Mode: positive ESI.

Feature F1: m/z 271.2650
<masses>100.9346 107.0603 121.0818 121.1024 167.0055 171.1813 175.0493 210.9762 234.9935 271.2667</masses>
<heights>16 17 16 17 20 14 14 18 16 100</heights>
Ion formula probably C17H35O2+. This scan alone may not settle the call. Some main peaks are unassigned, so the spectrum may be mixed. RT 1.0 min.

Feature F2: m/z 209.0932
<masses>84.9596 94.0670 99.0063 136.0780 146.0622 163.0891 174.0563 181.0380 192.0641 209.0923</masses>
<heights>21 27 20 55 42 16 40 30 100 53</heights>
The ion is C10H13N2O3+. This scan alone may not settle the call. Some main peaks are unassigned, so the spectrum may be mixed. RT 1.0 min.

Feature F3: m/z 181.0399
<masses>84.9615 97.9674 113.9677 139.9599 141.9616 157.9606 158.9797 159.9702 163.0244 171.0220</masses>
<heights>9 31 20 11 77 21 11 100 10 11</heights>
Reads as inorganic or metal-containing ion. RT 1.2 min.

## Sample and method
Source: Homo sapiens
Acquired on: maXis 4G
Preparation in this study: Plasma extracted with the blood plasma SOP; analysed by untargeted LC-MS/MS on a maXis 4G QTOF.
Clinical group: healthy
Material: blood plasma
Title: Nobel twin study blood plasma
